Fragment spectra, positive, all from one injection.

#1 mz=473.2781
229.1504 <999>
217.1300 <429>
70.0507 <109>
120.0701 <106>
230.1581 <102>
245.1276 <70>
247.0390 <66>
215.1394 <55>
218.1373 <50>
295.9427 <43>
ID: Ion formula C25H37N4O5+; adduct and structure open. A better scan would help confirm this. Much of the strong signal is not assigned to this ion. Elutes at 168 s.

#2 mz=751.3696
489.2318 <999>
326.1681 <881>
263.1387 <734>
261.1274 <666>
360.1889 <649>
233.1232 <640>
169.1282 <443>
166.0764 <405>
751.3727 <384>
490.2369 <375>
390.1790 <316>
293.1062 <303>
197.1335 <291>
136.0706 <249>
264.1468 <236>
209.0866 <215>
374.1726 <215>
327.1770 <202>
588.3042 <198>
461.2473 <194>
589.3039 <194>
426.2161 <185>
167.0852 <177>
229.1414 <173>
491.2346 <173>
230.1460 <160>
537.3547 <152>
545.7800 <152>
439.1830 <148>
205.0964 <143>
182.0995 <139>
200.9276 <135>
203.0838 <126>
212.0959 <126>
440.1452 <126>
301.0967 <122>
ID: Ion formula probably C38H51N6O10+. A better scan would help confirm this. Elutes at 169 s.
Assigned peaks: 136.0706 C3H10N3O3+; 167.0852 C13H11+; 205.0964 C11H13N2O2+; 209.0866 C5H13N4O5+; 233.1232 C8H17N4O4+; 263.1387 C14H19N2O3+; 751.3727 C38H51N6O10+ (precursor)
Possible structures for C38H50N6O10 [M+H]+ (probability): CC(C)C(NC(=O)C1CCCN1C(=O)C(N)Cc1ccc(O)cc1)C(=O)NC(CCC(=O)O)C(=O)N1CCCC1C(=O)NC(Cc1ccccc1)C(=O)O 49%; other 51%

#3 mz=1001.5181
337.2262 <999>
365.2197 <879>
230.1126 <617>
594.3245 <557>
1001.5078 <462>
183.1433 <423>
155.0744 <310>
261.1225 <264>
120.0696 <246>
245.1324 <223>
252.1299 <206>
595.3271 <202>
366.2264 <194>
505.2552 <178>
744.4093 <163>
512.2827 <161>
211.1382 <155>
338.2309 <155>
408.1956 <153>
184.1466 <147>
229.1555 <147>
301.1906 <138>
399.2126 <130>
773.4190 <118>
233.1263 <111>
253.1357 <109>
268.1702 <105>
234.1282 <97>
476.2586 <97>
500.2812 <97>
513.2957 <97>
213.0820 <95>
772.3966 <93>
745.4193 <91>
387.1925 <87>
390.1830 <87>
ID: Ion formula probably C50H69N10O12+. A better scan would help confirm this. Elutes at 173 s.
Assigned peaks: 229.1555 C11H21N2O3+; 1001.5078 C50H69N10O12+ (precursor)
Possible structures for C50H68N10O12 [M+H]+ (probability): CCC(C)C(NC(=O)C1CCCN1C(=O)CNC(=O)C1CCCN1C(=O)C(Cc1ccccc1)NC(=O)C1CCCN1C(=O)C(N)Cc1ccc(O)cc1)C(=O)N1CCCC1C(=O)NC(CC(N)=O)C(=O)O 22%; other 78%

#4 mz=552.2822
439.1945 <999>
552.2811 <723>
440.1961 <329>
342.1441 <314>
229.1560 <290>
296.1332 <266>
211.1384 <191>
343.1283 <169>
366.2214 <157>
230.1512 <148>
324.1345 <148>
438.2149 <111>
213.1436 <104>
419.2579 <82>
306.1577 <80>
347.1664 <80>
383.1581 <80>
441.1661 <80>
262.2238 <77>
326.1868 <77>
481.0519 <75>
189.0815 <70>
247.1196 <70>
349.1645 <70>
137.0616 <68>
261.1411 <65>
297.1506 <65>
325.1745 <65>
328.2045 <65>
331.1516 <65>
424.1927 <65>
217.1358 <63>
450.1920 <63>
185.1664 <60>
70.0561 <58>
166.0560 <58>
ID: Ion C27H39N5NaO6+, likely [M+Na]+ of C27H39N5O6; structure open. A better scan would help confirm this. Elutes at 173 s.
Assigned peaks: 137.0616 C8H9O2+; 185.1664 C10H21N2O+; 211.1384 C6H19N4O4+; 217.1358 C13H17N2O+; 552.2811 C27H39N5NaO6+ (precursor)
Possible structures for C27H39N5O6 [M+Na]+ (probability): CC(C)CC(NC(=O)C1CCCN1C(=O)C(Cc1ccccc1)NC(=O)C1CCCN1C(=O)CN)C(=O)O 5%; CCC(C)C(NC(=O)C1CCCN1C(=O)C(Cc1ccccc1)NC(=O)C1CCCN1C(=O)CN)C(=O)O 4%; CCC(C)C(NC(=O)C1CCCN1C(=O)C(Cc1ccccc1)NC(=O)CNC(=O)C1CCCN1)C(=O)O (in silico) 4%; other 87%

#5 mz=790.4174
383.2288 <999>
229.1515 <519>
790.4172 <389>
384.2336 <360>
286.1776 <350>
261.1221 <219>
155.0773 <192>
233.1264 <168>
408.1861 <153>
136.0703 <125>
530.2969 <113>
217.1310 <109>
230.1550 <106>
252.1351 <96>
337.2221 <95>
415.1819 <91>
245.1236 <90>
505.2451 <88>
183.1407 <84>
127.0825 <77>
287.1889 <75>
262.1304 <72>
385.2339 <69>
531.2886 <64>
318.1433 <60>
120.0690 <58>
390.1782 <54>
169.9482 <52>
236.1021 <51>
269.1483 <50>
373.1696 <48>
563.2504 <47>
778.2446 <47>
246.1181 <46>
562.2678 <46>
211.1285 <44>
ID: Tentatively CCC(C)C(NC(=O)C1CCCN1C(=O)CNC(=O)C1CCCN1C(=O)C(Cc1ccccc1)NC(=O)C1CCCN1C(=O)C(N)Cc1ccc(O)cc1)C(=O)O or a related isomer (C41H55N7O9, [M+H]+). Elutes at 179 s.
Assigned peaks: 236.1021 C11H14N3O3+; 245.1236 C9H17N4O4+; 252.1351 C12H18N3O3+; 287.1889 C16H23N4O+; 790.4172 C41H56N7O9+ (precursor)
Possible structures for C41H55N7O9 [M+H]+ (probability): CCC(C)C(NC(=O)C1CCCN1C(=O)CNC(=O)C1CCCN1C(=O)C(Cc1ccccc1)NC(=O)C1CCCN1C(=O)C(N)Cc1ccc(O)cc1)C(=O)O 69%; other 31%

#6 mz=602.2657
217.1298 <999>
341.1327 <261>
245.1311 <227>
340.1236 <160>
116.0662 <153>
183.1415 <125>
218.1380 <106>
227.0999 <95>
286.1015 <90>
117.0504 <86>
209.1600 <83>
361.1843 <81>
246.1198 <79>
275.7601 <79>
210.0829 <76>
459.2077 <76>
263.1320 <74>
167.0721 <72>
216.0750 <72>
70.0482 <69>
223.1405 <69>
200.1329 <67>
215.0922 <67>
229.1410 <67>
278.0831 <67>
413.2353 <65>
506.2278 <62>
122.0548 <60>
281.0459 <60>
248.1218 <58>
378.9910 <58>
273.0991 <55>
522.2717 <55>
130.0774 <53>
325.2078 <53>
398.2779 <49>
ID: Ion C29H40N5O7S+, likely [M+H]+ of C29H39N5O7S; structure open. A better scan would help confirm this. Elutes at 181 s.
Assigned peaks: 209.1600 C7H21N4O3+; 217.1298 C8H17N4O3+; 223.1405 C7H19N4O4+; 229.1410 C12H21O4+; 246.1198 C8H16N5O4+
Possible structures for C29H39N5O7S [M+H]+ (probability): CSCCC(NC(=O)C1CCC(=O)N1)C(=O)N1CCCC1C(=O)NC(Cc1ccccc1)C(=O)N1CCCC1C(=O)O (in silico) 18%; other 82%

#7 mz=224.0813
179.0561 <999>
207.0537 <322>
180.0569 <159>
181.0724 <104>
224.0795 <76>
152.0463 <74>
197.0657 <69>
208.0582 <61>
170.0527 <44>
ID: Ion formula probably C13H10N3O+. A better scan would help confirm this. Much of the strong signal is not assigned to this ion. Elutes at 187 s.

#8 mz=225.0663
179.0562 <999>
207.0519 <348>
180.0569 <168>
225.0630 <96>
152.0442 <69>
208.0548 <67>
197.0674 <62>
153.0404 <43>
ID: C13H8N2O2, seen as [M+H]+; assigned to phenazine-1-carboxylic acid, O=C(O)c1cccc2nc3ccccc3nc12. Much of the strong signal is not assigned to this ion. Elutes at 205 s.

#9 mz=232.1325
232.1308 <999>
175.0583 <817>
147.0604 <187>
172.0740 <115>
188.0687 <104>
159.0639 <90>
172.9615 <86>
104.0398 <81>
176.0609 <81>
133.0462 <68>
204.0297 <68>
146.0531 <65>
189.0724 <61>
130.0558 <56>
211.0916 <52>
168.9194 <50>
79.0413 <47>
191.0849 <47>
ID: Ion formula probably C14H18NO2+. A better scan would help confirm this. Elutes at 210 s.

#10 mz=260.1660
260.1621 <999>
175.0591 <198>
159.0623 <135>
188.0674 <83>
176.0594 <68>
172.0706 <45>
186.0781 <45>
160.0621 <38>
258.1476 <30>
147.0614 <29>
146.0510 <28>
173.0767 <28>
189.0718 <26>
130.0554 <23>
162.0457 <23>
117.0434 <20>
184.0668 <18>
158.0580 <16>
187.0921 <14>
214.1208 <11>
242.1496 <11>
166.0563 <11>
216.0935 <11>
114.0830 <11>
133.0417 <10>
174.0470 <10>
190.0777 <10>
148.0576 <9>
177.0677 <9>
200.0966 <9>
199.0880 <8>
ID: Ion formula probably C16H22NO2+. Elutes at 212 s.

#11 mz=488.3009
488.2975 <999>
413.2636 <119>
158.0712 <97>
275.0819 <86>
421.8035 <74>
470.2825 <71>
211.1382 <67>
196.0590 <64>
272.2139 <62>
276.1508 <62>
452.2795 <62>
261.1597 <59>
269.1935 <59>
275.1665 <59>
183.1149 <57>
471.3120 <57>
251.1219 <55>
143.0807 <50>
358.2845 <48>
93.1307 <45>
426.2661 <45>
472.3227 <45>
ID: Tentatively glycocholic acid, CC(CCC(=O)NCC(=O)O)C1CCC2C3C(O)CC4CC(O)CCC4(C)C3CC(O)C12C or a related isomer (C26H43NO6, [M+Na]+). A better scan would help confirm this. Elutes at 217 s.
Assigned peaks: 275.1665 C17H23O3+; 413.2636 C24H38NaO4+ (loss of C2H5NO2); 470.2825 C26H41NNaO5+ (loss of H2O); 488.2975 C26H43NNaO6+ (precursor)

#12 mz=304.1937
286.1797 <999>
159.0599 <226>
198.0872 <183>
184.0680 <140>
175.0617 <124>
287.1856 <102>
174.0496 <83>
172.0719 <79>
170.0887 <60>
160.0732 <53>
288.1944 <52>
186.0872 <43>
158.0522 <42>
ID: Ion formula probably C18H26NO3+. A better scan would help confirm this. Elutes at 239 s.
Assigned peaks: 286.1797 C18H24NO2+ (loss of H2O)

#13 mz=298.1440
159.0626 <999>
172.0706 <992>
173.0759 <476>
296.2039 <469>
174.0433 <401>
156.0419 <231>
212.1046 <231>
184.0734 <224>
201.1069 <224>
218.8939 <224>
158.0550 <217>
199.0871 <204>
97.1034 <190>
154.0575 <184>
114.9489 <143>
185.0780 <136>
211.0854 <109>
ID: Ion formula probably C18H20NO3+. A better scan would help confirm this. Much of the strong signal is not assigned to this ion. Elutes at 247 s.

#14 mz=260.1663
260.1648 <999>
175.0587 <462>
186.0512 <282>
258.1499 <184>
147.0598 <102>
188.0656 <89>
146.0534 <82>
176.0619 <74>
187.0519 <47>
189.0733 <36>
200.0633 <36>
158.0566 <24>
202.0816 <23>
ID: Ion formula probably C16H22NO2+. A better scan would help confirm this. Elutes at 257 s.

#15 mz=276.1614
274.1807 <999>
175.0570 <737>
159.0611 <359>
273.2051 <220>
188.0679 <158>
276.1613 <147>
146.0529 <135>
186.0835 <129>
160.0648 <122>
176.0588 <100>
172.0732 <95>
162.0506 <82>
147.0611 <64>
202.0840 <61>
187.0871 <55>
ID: Ion formula probably C16H22NO3+. A better scan would help confirm this. Much of the strong signal is not assigned to this ion. Elutes at 257 s.

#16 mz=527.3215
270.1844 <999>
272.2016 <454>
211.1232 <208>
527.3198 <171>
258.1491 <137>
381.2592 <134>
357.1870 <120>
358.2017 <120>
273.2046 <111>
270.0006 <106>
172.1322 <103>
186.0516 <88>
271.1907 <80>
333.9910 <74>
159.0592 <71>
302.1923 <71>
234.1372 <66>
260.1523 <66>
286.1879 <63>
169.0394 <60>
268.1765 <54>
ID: Tentatively Rha-C10-C10, CCCCCCCC(CC(=O)O)OC(=O)CC(CCCCCCC)OC1OC(C)C(O)C(O)C1O or a related isomer (C26H48O9, [M+Na]+). A better scan would help confirm this. Elutes at 260 s.
Assigned peaks: 381.2592 C20H38NaO5+; 527.3198 C26H48NaO9+ (precursor)
Possible structures for C26H48O9 [M+Na]+ (probability): Rha-C10-C10, CCCCCCCC(CC(=O)O)OC(=O)CC(CCCCCCC)OC1OC(C)C(O)C(O)C1O 62%; other 38%

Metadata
Species: Pseudomonas aeruginosa
MS platform: microTOF LC
Preparation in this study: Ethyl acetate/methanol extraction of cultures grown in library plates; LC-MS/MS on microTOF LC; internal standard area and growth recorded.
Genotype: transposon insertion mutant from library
Extract: ethyl acetate/methanol
Strain: PA14
Dataset: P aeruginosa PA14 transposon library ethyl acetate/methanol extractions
